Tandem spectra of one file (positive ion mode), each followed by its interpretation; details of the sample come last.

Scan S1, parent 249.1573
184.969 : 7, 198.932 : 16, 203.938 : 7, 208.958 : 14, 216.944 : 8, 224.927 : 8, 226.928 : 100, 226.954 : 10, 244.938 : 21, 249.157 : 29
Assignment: Best ion formula, uncertain: C12H22N2NaO2+. Another ion of the same compound would help confirm this. Much of the strong signal is not assigned to this ion. Eluted at 0.5 min.

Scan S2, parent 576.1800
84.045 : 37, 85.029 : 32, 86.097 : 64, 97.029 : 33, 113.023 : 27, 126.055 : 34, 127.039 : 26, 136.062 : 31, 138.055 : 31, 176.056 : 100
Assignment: Fragments with one fitting formula: 113.023 C5H5O3+, 86.097 C5H12N+, 85.029 C4H5O2+, 84.045 C4H6NO+. Often a marker: 86.097 (leucine or isoleucine immonium), 84.045 (glutamate or glutamine fragment); isomers are possible. Formula: undetermined. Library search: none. Eluted at 0.6 min.

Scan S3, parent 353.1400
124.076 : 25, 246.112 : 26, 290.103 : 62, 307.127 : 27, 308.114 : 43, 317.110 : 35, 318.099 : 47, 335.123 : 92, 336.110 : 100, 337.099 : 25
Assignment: Fragments with one fitting formula: 124.076 C7H10NO+. Formula: undetermined. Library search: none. Eluted at 0.7 min.

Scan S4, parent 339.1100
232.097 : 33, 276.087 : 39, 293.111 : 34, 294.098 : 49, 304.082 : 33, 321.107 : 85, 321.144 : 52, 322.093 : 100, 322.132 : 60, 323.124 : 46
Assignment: Formula: undetermined. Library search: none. Eluted at 0.7 min.

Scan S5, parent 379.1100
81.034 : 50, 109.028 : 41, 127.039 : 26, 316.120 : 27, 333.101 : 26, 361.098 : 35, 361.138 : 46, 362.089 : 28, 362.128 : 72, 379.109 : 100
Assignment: Precursor loses H2O to 361.098. Fragments with one fitting formula: 127.039 C6H7O3+, 81.034 C5H5O+. Formula: undetermined. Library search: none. Eluted at 0.7 min.

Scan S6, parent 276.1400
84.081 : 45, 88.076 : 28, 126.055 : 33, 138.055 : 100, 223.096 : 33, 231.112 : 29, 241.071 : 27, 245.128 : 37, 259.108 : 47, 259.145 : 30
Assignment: Fragments with one fitting formula: 88.076 C4H10NO+, 84.081 C5H10N+. Often a marker: 84.081 (lysine or pipecolate immonium); isomers are possible. Formula: undetermined. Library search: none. Eluted at 0.7 min.

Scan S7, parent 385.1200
287.091 : 35 (C16H15O5+ (loss of C4H3FN2)), 305.102 : 56, 321.097 : 36, 322.094 : 48 (C18H14N2O4+•), 333.097 : 54, 350.087 : 35, 351.109 : 100 (C20H17NO5+•), 368.093 : 46 (C20H15FNO5+ (loss of NH3)), 368.143 : 37, 369.120 : 52
Assignment: Best ion formula, uncertain: C20H18FN2O5+. Estimated probability 0.56. Eluted at 0.7 min.

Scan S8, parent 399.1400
109.029 : 100 (C6H5O2+), 127.039 : 93 (C6H7O3+), 243.084 : 48, 319.085 : 44, 319.118 : 43, 347.113 : 45, 364.104 : 49 (C17H18NO8+ (loss of H2O + NH3)), 365.081 : 65, 365.126 : 69, 382.113 : 61 (C17H20NO9+ (loss of NH3))
Assignment: Best ion formula, uncertain: C17H23N2O9+. Estimated probability 0.54. Eluted at 0.7 min.
Structure candidates for C17H22N2O9 [M+H]+, most likely first: CC(=O)OCC1OC(n2ccnc2)C(OC(C)=O)C(OC(C)=O)C1OC(C)=O (30%); not listed (70%)

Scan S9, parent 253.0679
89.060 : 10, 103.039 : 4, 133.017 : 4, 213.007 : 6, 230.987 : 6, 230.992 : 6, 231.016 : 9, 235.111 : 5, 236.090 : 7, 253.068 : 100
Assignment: Fragments with one fitting formula: 103.039 C4H7O3+, 89.060 C4H9O2+. Often a marker: 89.060 (polyethylene glycol unit); isomers are possible. Formula: undetermined. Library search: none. Eluted at 0.7 min.

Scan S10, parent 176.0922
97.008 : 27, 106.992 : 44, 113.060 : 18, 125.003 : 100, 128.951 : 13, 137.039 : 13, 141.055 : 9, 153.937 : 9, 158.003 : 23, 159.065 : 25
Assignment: Precursor loses NH3 to 159.065. Formula: undetermined. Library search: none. Eluted at 0.7 min.

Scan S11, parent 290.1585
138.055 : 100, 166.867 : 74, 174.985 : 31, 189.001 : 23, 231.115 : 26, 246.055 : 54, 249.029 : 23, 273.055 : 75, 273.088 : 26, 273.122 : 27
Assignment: Formula: undetermined. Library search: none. Eluted at 0.8 min.

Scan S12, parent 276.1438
84.045 : 14 (C4H6NO+), 97.028 : 15 (C5H5O2+), 126.055 : 38 (C6H8NO2+), 138.055 : 100 (C7H8NO2+), 153.055 : 14, 168.066 : 19, 219.043 : 15, 223.096 : 14 (C12H15O4+ (loss of 2 H2O + NH3)), 235.129 : 17, 235.169 : 50
Assignment: Best ion formula, uncertain: C12H22NO6+. Estimated probability 0.57. Eluted at 0.8 min.
Structure candidates for C12H21NO6 [M+H]+, most likely first: CC(=O)NC1C(OC2CCC2)OC(CO)C(O)C1O (20%); C=CCOC1C(O)C(CO)OC(OC)C1NC(C)=O (5%); not listed (75%)

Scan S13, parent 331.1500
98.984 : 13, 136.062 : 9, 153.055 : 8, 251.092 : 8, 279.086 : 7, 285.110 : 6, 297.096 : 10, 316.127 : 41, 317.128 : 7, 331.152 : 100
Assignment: Precursor loses C2H6O to 285.110. Fragments with one fitting formula: 153.055 C8H9O3+. Formula: undetermined. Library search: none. Eluted at 0.8 min.

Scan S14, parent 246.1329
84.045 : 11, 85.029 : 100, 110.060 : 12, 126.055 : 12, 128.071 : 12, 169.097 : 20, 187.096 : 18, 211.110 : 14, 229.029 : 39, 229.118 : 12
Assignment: Fragments with one fitting formula: 128.071 C6H10NO2+, 110.060 C6H8NO+, 85.029 C4H5O2+, 84.045 C4H6NO+. Formula: undetermined. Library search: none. Eluted at 0.9 min.

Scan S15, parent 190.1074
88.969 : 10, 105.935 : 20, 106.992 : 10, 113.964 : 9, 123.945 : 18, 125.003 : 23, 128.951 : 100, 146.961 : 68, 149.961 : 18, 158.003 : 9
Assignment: Best ion formula, uncertain: C8H16NO4+. Much of the strong signal is not assigned to this ion. Eluted at 0.9 min.

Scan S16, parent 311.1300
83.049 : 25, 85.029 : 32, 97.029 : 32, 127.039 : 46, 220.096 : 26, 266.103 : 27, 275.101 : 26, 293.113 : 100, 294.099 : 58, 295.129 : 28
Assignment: Fragments with one fitting formula: 127.039 C6H7O3+, 85.029 C4H5O2+, 83.049 C5H7O+. Formula: undetermined. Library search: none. Eluted at 0.9 min.

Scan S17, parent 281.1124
97.028 : 22 (C5H5O2+), 126.055 : 33 (C6H8NO2+), 127.039 : 21 (C6H7O3+), 138.055 : 18 (C7H8NO2+), 186.076 : 15 (C8H12NO4+ (loss of C5H5NO)), 187.060 : 19 (C8H11O5+ (loss of C5H6N2)), 204.087 : 43 (C8H14NO5+ (loss of C5H3N)), 263.103 : 22 (C13H15N2O4+ (loss of H2O)), 264.089 : 15, 281.114 : 100 (C13H17N2O5+ precursor)
Assignment: Best ion formula, uncertain: C13H17N2O5+. A better scan would help confirm this. Estimated probability 0.65. Eluted at 0.9 min.

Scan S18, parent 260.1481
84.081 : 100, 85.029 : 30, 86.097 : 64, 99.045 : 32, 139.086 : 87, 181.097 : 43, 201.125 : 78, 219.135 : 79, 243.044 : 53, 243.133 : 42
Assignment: Fragments with one fitting formula: 99.045 C5H7O2+, 86.097 C5H12N+, 85.029 C4H5O2+, 84.081 C5H10N+. Often a marker: 86.097 (leucine or isoleucine immonium), 84.081 (lysine or pipecolate immonium); isomers are possible. Formula: undetermined. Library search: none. Eluted at 0.9 min.

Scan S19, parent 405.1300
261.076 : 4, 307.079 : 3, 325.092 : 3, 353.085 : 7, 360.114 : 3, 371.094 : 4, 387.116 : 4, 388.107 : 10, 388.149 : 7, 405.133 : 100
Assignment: Formula: undetermined. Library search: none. Eluted at 1.0 min.

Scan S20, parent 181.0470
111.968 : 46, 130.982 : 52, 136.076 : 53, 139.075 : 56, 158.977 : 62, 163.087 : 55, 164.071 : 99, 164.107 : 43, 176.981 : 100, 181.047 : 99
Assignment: Formula: undetermined. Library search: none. Eluted at 1.1 min.

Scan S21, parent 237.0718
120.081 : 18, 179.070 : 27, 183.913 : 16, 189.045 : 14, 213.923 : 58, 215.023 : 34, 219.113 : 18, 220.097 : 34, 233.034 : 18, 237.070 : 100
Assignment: Formula: undetermined. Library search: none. Eluted at 1.1 min.

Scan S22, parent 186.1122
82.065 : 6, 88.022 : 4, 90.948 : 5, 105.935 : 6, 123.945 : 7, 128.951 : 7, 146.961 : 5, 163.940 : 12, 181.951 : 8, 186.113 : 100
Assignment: C9H16NO3+; most likely C9H15NO3 as [M+H]+. No structure assigned. Eluted at 1.2 min.

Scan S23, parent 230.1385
85.029 : 86 (C4H5O2+), 86.097 : 72 (C5H12N+), 139.075 : 25 (C8H11O2+ (loss of C3H9NO2)), 152.144 : 32 (C10H18N+ (loss of CH2O4)), 153.055 : 100 (C8H9O3+ (loss of C3H11NO)), 167.070 : 67 (C9H11O3+ (loss of C2H9NO)), 189.007 : 77, 207.018 : 33, 213.074 : 24, 230.138 : 36 (C11H20NO4+ precursor)
Assignment: Best ion formula, uncertain: C11H20NO4+. The call may need more than this one scan. Estimated probability 0.83. Eluted at 1.3 min.

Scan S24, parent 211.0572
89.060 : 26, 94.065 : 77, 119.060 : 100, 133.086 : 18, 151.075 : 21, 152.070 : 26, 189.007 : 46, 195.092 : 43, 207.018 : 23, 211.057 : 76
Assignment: Fragments with one fitting formula: 119.060 C7H7N2+, 89.060 C4H9O2+. Often a marker: 89.060 (polyethylene glycol unit); isomers are possible. Formula: undetermined. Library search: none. Eluted at 1.4 min.

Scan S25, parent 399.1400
109.029 : 65 (C6H5O2+), 127.039 : 100 (C6H7O3+), 169.050 : 30 (C8H9O4+), 243.086 : 36 (C11H15O6+), 261.097 : 36 (C11H17O7+), 364.104 : 34 (C17H18NO8+ (loss of H2O + NH3)), 365.090 : 26, 365.126 : 26, 382.115 : 36 (C17H20NO9+ (loss of NH3)), 383.102 : 29
Assignment: Tentatively CC(=O)OCC1OC(n2ccnc2)C(OC(C)=O)C(OC(C)=O)C1OC(C)=O (C17H22N2O9, [M+H]+). Estimated probability 0.51. Eluted at 1.4 min.
Structure candidates, most likely first: CC(=O)OCC1OC(n2ccnc2)C(OC(C)=O)C(OC(C)=O)C1OC(C)=O as [M+H]+ (51%); N#CC(OC1OC(COC(=O)CC(=O)O)C(O)C(O)C1O)c1ccccc1 as [M+NH4]+ (7%); not listed (42%)

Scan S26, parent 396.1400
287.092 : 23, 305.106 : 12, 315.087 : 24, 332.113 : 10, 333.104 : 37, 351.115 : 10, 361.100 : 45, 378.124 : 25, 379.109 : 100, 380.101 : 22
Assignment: Formula: undetermined. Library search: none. Eluted at 1.5 min.

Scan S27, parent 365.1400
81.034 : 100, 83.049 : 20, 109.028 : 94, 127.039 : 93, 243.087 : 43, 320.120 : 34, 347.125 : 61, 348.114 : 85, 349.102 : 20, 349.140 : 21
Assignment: Precursor loses NH3 to 348.114. Fragments with one fitting formula: 127.039 C6H7O3+, 83.049 C5H7O+. Formula: undetermined. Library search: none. Eluted at 1.5 min.

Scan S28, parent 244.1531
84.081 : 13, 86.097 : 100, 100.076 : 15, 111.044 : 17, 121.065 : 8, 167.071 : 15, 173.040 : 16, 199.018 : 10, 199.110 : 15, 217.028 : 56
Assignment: Fragments with one fitting formula: 111.044 C6H7O2+, 100.076 C5H10NO+, 86.097 C5H12N+, 84.081 C5H10N+. Often a marker: 86.097 (leucine or isoleucine immonium); isomers are possible. Formula: undetermined. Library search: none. Eluted at 1.6 min.

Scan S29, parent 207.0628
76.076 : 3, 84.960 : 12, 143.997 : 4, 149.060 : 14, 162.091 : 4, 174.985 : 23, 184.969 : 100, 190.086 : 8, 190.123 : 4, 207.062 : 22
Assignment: Composition C9H12NaO4+; not identified further. Another ion of the same compound would help confirm this. Much of the strong signal is not assigned to this ion. Eluted at 1.6 min.

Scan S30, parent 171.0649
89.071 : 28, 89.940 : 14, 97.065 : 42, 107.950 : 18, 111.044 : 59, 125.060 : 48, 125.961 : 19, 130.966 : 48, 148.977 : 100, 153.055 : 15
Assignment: C8H11O4+; most likely C8H10O4 as [M+H]+. No structure assigned. Much of the strong signal is not assigned to this ion. Eluted at 1.7 min.

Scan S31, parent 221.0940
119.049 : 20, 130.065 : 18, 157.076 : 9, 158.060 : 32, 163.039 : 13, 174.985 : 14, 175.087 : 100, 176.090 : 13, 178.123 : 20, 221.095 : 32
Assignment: Fragments with one fitting formula: 157.076 C10H9N2+, 130.065 C9H8N+. Often a marker: 130.065 (indole methylene); isomers are possible. Formula: undetermined. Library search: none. Eluted at 1.7 min.

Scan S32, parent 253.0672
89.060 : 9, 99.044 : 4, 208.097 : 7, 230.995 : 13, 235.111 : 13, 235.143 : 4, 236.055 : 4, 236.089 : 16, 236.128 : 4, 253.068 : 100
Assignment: Fragments with one fitting formula: 89.060 C4H9O2+. Often a marker: 89.060 (polyethylene glycol unit); isomers are possible. Formula: undetermined. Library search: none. Eluted at 1.8 min.

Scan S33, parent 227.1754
83.086 : 4 (C6H11+), 100.112 : 100 (C6H14N+), 101.116 : 7, 116.071 : 3, 163.940 : 5, 181.951 : 3, 187.028 : 3, 209.165 : 29 (C12H21N2O+ (loss of H2O)), 210.168 : 6, 227.176 : 46 (C12H23N2O2+ precursor)
Assignment: C12H23N2O2+; most likely C12H22N2O2 as [M+H]+. No structure assigned. Estimated probability 0.81. Eluted at 1.8 min.
Structure candidates for C12H22N2O2 [M+H]+, most likely first: 1,8-diazacyclotetradecane-2,7-dione, O=C1CCCCC(=O)NCCCCCCN1 (37%); not listed (63%)

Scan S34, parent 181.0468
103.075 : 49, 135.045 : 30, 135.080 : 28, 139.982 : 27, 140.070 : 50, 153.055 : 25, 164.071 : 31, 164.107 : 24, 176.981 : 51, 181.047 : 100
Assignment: Formula: undetermined. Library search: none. Eluted at 1.8 min.

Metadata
Source given for the study: environmental samples
Acquired on: Q Exactive
Preparation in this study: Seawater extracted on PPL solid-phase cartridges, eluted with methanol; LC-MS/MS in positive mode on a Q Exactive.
Material: seawater dissolved organic matter
Method: positive mode
Extract: PPL solid-phase extraction
Title: Marine DOM Hawaii K-Bay Survey
Accession: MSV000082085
